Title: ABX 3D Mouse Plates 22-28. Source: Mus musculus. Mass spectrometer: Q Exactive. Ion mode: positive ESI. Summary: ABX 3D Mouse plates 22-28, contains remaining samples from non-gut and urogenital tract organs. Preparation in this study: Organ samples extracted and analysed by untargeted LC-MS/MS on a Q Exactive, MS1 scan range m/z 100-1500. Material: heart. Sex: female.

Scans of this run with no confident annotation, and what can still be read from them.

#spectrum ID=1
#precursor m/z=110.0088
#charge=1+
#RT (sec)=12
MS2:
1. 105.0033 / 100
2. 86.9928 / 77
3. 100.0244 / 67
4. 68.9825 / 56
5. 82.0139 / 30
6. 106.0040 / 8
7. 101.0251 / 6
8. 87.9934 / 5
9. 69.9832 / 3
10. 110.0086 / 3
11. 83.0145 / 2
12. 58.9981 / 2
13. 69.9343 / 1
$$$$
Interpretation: Reads as magnesium adduct ion (MgC3H4NO2+). Estimated probability 0.96.

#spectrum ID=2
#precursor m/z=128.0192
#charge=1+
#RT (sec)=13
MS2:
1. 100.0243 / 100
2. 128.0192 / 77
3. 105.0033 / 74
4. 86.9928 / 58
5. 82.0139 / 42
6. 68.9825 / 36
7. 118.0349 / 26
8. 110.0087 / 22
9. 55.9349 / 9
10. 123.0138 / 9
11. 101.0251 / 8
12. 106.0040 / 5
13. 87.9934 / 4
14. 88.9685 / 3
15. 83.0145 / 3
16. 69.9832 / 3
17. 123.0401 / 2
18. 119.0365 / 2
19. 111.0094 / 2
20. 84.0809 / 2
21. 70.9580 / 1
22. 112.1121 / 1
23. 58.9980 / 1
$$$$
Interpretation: Reads as magnesium adduct ion (MgC3H6NO3+). Estimated probability 0.73.

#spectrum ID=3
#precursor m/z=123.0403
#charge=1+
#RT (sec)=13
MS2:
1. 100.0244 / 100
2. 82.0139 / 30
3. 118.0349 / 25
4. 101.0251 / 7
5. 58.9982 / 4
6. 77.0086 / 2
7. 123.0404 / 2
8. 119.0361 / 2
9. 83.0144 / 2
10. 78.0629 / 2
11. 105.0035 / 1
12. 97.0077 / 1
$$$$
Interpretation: Reads as magnesium adduct ion (MgC4H7N2O+). Estimated probability 0.89.

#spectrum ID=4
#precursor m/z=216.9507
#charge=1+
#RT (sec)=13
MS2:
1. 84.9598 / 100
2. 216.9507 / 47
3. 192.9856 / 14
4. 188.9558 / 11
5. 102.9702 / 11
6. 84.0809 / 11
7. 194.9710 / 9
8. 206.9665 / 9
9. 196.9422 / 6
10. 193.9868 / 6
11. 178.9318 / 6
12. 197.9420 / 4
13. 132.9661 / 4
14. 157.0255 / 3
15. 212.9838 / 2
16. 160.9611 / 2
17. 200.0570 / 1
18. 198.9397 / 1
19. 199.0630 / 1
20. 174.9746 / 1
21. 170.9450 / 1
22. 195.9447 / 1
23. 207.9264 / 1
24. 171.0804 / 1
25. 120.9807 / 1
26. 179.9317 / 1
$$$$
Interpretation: Likely inorganic or metal-containing ion. Estimated probability 0.80.

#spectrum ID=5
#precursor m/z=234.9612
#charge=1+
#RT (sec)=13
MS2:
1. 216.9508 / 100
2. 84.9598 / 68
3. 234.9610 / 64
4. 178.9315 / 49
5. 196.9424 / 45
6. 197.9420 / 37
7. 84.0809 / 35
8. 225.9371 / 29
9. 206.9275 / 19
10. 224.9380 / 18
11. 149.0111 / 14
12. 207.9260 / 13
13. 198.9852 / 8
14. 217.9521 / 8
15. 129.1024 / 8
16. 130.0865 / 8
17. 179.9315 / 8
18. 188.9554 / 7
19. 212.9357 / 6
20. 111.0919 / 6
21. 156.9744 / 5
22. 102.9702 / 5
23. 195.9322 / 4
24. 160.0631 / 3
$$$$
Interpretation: Likely inorganic or metal-containing ion. Estimated probability 0.80.

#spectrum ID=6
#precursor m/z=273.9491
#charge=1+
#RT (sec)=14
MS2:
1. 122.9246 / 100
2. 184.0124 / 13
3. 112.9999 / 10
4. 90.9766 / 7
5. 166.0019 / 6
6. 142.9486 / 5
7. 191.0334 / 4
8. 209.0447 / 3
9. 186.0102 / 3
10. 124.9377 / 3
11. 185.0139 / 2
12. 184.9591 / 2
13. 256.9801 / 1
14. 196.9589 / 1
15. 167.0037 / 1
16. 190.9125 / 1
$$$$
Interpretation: Likely inorganic or metal-containing ion. A better scan would help confirm this. Estimated probability 0.78.

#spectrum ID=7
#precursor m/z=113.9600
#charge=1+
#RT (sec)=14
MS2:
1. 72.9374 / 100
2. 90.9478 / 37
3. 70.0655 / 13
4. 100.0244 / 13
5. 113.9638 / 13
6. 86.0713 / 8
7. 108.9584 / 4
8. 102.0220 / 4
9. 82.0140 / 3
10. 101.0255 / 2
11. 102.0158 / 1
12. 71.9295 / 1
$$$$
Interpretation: Likely inorganic or metal-containing ion. Estimated probability 0.80.

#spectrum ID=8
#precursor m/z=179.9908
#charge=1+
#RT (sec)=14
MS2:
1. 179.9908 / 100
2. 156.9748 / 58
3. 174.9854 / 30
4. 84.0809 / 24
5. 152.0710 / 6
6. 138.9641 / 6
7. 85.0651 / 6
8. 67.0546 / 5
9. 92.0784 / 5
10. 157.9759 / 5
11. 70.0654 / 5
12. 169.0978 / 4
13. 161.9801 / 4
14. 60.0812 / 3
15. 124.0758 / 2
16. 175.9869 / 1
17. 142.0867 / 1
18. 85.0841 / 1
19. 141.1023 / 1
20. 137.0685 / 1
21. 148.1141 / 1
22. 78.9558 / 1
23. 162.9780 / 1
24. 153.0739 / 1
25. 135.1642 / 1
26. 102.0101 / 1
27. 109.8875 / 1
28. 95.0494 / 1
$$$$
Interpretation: Likely inorganic or metal-containing ion. A better scan would help confirm this. Estimated probability 0.78.

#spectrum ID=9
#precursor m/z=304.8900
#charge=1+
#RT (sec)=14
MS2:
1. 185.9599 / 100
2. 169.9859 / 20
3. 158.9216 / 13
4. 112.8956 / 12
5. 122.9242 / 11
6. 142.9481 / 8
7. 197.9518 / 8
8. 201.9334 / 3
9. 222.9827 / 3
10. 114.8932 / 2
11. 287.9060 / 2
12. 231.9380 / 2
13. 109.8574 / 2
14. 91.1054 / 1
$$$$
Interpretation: Likely inorganic or metal-containing ion. Estimated probability 0.80.

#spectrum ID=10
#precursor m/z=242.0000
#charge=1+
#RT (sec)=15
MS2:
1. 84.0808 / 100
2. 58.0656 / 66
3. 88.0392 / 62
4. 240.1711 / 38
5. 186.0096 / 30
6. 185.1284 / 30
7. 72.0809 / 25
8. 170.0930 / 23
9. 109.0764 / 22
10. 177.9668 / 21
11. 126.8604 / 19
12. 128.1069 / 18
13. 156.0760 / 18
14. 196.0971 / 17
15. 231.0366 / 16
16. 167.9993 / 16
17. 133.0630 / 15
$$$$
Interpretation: Mass differences fit C2H2O3 to 167.9993.

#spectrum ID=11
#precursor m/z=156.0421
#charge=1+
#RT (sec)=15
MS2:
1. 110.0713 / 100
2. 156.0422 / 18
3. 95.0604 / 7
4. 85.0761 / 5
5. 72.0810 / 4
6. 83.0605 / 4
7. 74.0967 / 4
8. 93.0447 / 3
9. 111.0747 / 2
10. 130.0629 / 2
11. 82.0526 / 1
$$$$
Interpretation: Likely inorganic or metal-containing ion. A better scan would help confirm this. Estimated probability 0.78.

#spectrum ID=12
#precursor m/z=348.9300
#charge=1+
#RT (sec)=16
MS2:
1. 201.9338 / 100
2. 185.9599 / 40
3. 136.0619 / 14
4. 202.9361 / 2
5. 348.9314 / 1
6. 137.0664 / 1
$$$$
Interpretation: Likely inorganic or metal-containing ion. Estimated probability 0.80.

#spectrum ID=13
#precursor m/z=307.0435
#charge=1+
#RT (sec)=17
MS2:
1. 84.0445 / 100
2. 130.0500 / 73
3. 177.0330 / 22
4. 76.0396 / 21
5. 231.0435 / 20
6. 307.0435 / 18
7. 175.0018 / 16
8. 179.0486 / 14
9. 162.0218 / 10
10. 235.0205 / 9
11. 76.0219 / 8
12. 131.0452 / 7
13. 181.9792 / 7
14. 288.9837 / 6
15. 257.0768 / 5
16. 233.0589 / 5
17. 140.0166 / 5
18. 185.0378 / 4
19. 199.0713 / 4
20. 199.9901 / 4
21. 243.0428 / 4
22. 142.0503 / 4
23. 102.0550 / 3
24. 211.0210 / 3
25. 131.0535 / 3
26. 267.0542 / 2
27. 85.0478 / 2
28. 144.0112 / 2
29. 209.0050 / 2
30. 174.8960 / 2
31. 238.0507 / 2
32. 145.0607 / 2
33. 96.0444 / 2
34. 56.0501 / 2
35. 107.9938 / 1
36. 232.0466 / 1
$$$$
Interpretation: Tentative formulas, best first: C8H12N4O7P+ 0.34. Mass differences fit C5H8O4 to 175.0018. Low-mass fragments fit 130.0500 C5H8NO3+, 84.0445 C4H6NO+, 76.0396 C2H6NO2+.

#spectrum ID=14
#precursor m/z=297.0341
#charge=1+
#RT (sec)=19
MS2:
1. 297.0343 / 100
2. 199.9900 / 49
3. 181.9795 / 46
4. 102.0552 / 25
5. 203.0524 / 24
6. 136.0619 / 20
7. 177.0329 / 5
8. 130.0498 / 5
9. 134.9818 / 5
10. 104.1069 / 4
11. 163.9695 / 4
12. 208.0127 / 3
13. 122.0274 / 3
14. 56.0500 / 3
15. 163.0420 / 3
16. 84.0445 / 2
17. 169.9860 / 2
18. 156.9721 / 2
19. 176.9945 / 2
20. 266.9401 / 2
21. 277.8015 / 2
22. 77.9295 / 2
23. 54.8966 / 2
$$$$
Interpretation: Ion formula C7H15NaO9P+; adduct and structure open. This ion alone may not settle the call.

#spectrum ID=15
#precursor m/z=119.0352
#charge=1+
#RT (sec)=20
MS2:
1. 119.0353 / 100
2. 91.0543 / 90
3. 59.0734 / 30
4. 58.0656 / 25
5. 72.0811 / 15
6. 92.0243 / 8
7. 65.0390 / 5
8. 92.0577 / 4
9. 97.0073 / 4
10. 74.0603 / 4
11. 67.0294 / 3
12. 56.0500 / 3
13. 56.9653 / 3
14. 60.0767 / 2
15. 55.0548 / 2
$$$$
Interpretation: Ion formula C5H3N4+; adduct and structure open. This ion alone may not settle the call.
